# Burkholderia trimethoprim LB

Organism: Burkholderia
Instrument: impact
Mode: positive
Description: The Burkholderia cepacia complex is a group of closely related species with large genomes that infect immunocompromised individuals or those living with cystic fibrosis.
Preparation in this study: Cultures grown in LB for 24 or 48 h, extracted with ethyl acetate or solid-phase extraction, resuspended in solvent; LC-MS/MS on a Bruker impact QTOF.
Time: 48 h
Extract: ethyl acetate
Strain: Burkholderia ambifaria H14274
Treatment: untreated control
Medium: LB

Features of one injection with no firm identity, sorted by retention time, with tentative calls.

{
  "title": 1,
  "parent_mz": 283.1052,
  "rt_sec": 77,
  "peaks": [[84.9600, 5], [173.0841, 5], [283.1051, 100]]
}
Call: Composition C14H16N2NaO3+; not identified further. This ion alone may not settle the call.

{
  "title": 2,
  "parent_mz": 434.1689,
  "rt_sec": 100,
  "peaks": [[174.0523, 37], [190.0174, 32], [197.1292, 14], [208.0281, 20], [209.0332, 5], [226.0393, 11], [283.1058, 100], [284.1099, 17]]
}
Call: C22H25N3NaO5+; most likely C22H25N3O5 as [M+Na]+. No structure assigned. This ion alone may not settle the call. Estimated probability 0.77.
Annotated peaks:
- m/z 174.0523 C8H9NNaO2+
- m/z 283.1058 C14H16N2NaO3+

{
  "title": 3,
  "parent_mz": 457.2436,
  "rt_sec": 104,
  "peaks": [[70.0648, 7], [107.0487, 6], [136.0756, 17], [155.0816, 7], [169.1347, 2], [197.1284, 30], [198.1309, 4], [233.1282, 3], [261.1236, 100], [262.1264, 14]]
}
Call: Tentatively Mabetailiamide, CC(C)C1NC(=O)C2CCCN2C(=O)C(Cc2ccc(O)cc2)NC(=O)C2CCCN2C1=O or a related isomer (C24H32N4O5, [M+H]+). Likely class: Carboxylic acids and derivatives. Estimated probability 0.60.
Annotated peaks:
- m/z 70.0648 C4H8N+
- m/z 107.0487 C7H7O+
- m/z 136.0756 C8H10NO+
- m/z 155.0816 C7H11N2O2+
- m/z 197.1284 C10H17N2O2+
- m/z 261.1236 C14H17N2O3+
Possible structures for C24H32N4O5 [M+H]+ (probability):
- Mabetailiamide, CC(C)C1NC(=O)C2CCCN2C(=O)C(Cc2ccc(O)cc2)NC(=O)C2CCCN2C1=O (60%)
- none of these (40%)

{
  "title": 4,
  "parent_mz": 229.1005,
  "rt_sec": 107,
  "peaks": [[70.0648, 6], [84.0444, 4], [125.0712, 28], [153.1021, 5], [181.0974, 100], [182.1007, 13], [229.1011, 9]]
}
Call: Tentatively cyclo(methionylpropyl), CSCCC1NC(=O)C2CCCN2C1=O or a related isomer (C10H16N2O2S, [M+H]+). Estimated probability 0.60.
Annotated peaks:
- m/z 70.0648 C4H8N+
- m/z 84.0444 C4H6NO+
- m/z 125.0712 C6H9N2O+
- m/z 153.1021 C8H13N2O+ (C2H4OS lost)
- m/z 181.0974 C9H13N2O2+ (CH4S lost)
- m/z 229.1011 C10H17N2O2S+ (precursor)
Possible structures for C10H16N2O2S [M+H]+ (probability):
- cyclo(methionylpropyl), CSCCC1NC(=O)C2CCCN2C1=O (60%)
- none of these (40%)

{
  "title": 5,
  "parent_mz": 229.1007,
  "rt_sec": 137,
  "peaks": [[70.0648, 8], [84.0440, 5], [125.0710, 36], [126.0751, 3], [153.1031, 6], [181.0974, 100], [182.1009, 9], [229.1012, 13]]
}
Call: Tentatively cyclo(methionylpropyl), CSCCC1NC(=O)C2CCCN2C1=O or a related isomer (C10H16N2O2S, [M+H]+). Estimated probability 0.60.
Annotated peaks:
- m/z 70.0648 C4H8N+
- m/z 84.0440 C4H6NO+
- m/z 125.0710 C6H9N2O+
- m/z 153.1031 C8H13N2O+ (C2H4OS lost)
- m/z 181.0974 C9H13N2O2+ (CH4S lost)
- m/z 229.1012 C10H17N2O2S+ (precursor)
Possible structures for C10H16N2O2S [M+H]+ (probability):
- cyclo(methionylpropyl), CSCCC1NC(=O)C2CCCN2C1=O (60%)
- none of these (40%)

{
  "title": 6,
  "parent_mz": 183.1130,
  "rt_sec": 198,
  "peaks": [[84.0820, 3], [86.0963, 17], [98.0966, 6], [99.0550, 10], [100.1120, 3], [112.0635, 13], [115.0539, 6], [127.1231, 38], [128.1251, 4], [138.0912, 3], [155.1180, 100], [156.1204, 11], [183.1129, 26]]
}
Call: C9H15N2O2+; most likely C9H14N2O2 as [M+H]+. No structure assigned. Estimated probability 0.78.
Annotated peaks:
- m/z 86.0963 C5H12N+ (C4H3NO2 lost)
- m/z 98.0966 C6H12N+ (C3H3NO2 lost)
- m/z 99.0550 C4H7N2O+ (C5H8O lost)
- m/z 127.1231 C7H15N2+ (C2O2 lost)
- m/z 155.1180 C8H15N2O+ (CO lost)
- m/z 183.1129 C9H15N2O2+ (precursor)
Possible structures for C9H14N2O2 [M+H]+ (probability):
- Cyclo(dehydroala-Leu), C=C1NC(=O)C(CC(C)C)NC1=O (25%)
- Brevibactin B, CC=C1NC(=O)C(C(C)C)NC1=O (4%)
- none of these (71%)

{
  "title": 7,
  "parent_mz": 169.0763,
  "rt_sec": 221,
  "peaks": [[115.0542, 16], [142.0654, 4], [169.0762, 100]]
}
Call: Tentatively Norharman, c1ccc2c(c1)[nH]c1cnccc12 (C11H8N2, [M+H]+). Likely class: Indoles and derivatives. Estimated probability 0.54.
Annotated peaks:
- m/z 115.0542 C9H7+ (C2H2N2 lost)
- m/z 142.0654 C10H8N+ (HCN lost)
- m/z 169.0762 C11H9N2+ (precursor)
Possible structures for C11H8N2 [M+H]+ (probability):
- Norharman, c1ccc2c(c1)[nH]c1cnccc12 (54%)
- 5-Carboline, c1ccc2c(c1)[nH]c1ccncc12 (4%)
- none of these (42%)

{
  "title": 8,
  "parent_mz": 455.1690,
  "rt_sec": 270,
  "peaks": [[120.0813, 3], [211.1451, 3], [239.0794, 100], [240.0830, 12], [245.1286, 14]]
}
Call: Ion formula probably C24H24N4NaO4+. Estimated probability 0.58.
Annotated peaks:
- m/z 239.0794 C12H12N2NaO2+
- m/z 245.1286 C14H17N2O2+

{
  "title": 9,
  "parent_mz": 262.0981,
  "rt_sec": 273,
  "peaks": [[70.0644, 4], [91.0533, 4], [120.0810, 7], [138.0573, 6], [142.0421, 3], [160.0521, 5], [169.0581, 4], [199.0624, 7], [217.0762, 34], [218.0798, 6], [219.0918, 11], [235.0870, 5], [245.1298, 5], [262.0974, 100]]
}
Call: C16H12N3O+; most likely C16H11N3O as [M+H]+. No structure assigned. Estimated probability 0.90.
Annotated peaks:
- m/z 91.0533 C7H7+
- m/z 142.0421 C10H6O+•
- m/z 217.0762 C15H9N2+ (CH3NO lost)
- m/z 219.0918 C15H11N2+ (HNCO lost)
- m/z 235.0870 C15H11N2O+ (HCN lost)
- m/z 262.0974 C16H12N3O+ (precursor)
Possible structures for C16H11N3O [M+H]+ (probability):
- 10H-indolo[3,2-b]quinoline-11-carboxamide, NC(=O)c1c2ccccc2nc2c1[nH]c1ccccc12 (49%)
- 5-cyanobenzo[b][1]benzazepine-11-carboxamide, N#CC1=Cc2ccccc2N(C(N)=O)c2ccccc21 (3%)
- none of these (48%)

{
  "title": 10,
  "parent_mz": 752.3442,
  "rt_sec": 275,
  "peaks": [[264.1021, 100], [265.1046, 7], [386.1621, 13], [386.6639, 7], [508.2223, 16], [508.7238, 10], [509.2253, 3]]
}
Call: Ion formula probably C35H51N7NaO8S+. This ion alone may not settle the call. Estimated probability 0.68.

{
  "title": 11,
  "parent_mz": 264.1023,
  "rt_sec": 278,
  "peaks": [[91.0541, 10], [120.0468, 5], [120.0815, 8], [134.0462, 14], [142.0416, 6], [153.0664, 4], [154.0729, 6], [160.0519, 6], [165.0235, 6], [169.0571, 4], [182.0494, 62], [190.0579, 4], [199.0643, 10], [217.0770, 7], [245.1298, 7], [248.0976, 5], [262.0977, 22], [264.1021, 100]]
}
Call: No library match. No confident formula. Fragments with one fitting formula: 91.0541 C7H7+.

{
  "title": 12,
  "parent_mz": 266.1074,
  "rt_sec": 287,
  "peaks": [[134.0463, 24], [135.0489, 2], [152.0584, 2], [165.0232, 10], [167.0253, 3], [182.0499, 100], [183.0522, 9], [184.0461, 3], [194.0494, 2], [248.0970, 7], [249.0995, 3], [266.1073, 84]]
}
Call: Likely CSc1nc(NCC=C(C)CO)c2[nH]cnc2n1 (C11H15N5OS, [M+H]+). Likely class: Imidazopyrimidines. Estimated probability 0.73.
Annotated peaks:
- m/z 134.0463 C5H4N5+
- m/z 165.0232 C6H5N4S+ from *c1nc(SC)nc2nc[nH]c12
- m/z 182.0499 C6H8N5S+ from *Nc1nc(SC)nc2nc[nH]c12
- m/z 248.0970 C11H14N5S+ (H2O lost)
- m/z 266.1073 C11H16N5OS+ (precursor)
Possible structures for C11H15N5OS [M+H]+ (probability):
- CSc1nc(NCC=C(C)CO)c2[nH]cnc2n1 (73%)
- none of these (27%)

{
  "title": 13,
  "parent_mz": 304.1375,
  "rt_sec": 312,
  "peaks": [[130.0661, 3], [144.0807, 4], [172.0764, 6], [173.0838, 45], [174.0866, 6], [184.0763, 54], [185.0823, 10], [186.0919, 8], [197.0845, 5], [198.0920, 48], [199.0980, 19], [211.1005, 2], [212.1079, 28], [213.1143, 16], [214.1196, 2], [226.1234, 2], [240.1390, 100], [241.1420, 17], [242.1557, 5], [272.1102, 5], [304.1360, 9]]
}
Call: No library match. Ranked ion formulas (unconfirmed): C17H22NO2S+ 0.24.

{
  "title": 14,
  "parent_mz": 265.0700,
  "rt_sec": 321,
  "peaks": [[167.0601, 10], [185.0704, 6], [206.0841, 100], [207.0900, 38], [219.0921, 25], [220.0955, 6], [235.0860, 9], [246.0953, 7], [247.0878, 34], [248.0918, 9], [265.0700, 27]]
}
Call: Composition C12H10N4NaO2+; not identified further. This ion alone may not settle the call. Some main peaks are unassigned, so the spectrum may be mixed.

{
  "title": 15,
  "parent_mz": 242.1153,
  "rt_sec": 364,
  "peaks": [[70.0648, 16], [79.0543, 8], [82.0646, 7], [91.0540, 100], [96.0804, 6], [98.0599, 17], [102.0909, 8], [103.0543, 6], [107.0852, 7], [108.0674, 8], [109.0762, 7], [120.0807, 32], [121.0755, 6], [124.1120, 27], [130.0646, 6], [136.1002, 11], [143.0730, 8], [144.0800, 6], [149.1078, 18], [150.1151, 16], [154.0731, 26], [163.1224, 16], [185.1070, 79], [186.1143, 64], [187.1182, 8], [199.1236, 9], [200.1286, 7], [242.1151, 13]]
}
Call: Ion formula probably C13H17NNaO2+.

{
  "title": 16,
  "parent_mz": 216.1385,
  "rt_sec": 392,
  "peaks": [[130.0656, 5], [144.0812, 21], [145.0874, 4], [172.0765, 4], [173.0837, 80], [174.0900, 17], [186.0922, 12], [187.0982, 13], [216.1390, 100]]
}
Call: Tentatively 2-butyl-3-methyl-1H-quinolin-4-one, CCCCc1[nH]c2ccccc2c(=O)c1C or a related isomer (C14H17NO, [M+H]+). Likely class: Quinolines and derivatives. Estimated probability 0.52.
Annotated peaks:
- m/z 130.0656 C9H8N+ (C5H10O lost)
- m/z 144.0812 C10H10N+ (C4H8O lost)
- m/z 172.0765 C11H10NO+ (C3H8 lost)
- m/z 173.0837 C11H11NO+•
- m/z 186.0922 C12H12NO+ (C2H6 lost)
- m/z 187.0982 C12H13NO+•
- m/z 216.1390 C14H18NO+ (precursor)
Possible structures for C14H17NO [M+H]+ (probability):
- 2-butyl-3-methyl-1H-quinolin-4-one, CCCCc1[nH]c2ccccc2c(=O)c1C (44%)
- none of these (56%)

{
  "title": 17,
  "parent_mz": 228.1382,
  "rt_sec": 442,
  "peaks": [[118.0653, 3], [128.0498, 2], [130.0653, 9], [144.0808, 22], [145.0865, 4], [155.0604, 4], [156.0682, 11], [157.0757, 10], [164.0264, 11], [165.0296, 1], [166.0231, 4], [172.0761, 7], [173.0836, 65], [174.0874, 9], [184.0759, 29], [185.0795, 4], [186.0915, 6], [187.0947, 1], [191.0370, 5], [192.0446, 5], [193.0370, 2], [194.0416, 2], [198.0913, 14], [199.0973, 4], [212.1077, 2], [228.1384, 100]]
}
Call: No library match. Ranked ion formulas (unconfirmed): C15H18NO+ 0.88. The first would be C15H17NO as [M+H]+. Under C15H18NO+: main product ions: 198.0913 C13H12NO+, 186.0915 C12H12NO+, 184.0759 C12H10NO+, 172.0761 C11H10NO+, 144.0808 C10H10N+, 130.0653 C9H8N+, 118.0653 C8H8N+. Losses from the precursor: C4H8 to 172.0761.

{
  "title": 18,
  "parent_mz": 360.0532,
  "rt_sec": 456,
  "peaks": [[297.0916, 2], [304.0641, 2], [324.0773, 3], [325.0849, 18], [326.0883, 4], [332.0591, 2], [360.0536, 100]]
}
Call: C20H11ClN3O2+; most likely C20H10ClN3O2 as [M+H]+. No structure assigned. Likely class: Indoles and derivatives. Estimated probability 0.74.
Annotated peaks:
- m/z 304.0641 C18H11ClN3+ (C2O2 lost)
- m/z 325.0849 C20H11N3O2+•
- m/z 332.0591 C19H11ClN3O+ (CO lost)
- m/z 360.0536 C20H11ClN3O2+ (precursor)
Possible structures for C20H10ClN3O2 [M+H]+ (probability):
- O=C1NC(=O)c2c1c1c3ccccc3[nH]c1c1[nH]c3cc(Cl)ccc3c21 (4%)
- O=C1NC(=O)c2c1c1c3ccccc3[nH]c1c1[nH]c3c(Cl)cccc3c21 (4%)
- Tjipanazole M, O=C1NC(=O)c2c1c1c3ccccc3[nH]c1c1[nH]c3ccc(Cl)cc3c21 (3%)
- none of these (89%)

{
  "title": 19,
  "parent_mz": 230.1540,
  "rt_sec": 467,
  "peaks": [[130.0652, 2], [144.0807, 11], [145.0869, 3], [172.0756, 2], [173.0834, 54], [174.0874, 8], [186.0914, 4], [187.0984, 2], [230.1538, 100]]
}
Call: Tentatively 3-Methyl-2-pentyl-1H-quinolin-4-one, CCCCCc1[nH]c2ccccc2c(=O)c1C (C15H19NO, [M+H]+). Likely class: Quinolines and derivatives. Estimated probability 0.62.
Annotated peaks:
- m/z 130.0652 C9H8N+
- m/z 144.0807 C10H10N+ (C5H10O lost)
- m/z 173.0834 C11H11NO+•
- m/z 186.0914 C12H12NO+ (C3H8 lost)
- m/z 230.1538 C15H20NO+ (precursor)
Possible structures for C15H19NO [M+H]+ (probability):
- 3-Methyl-2-pentyl-1H-quinolin-4-one, CCCCCc1[nH]c2ccccc2c(=O)c1C (62%)
- 1-Methyl-2-pentyl-4(1H)-quinolinone, CCCCCc1cc(=O)c2ccccc2n1C (4%)
- 2-methyl-3-pentyl-1H-quinolin-4-one, CCCCCc1c(C)[nH]c2ccccc2c1=O (4%)
- none of these (30%)
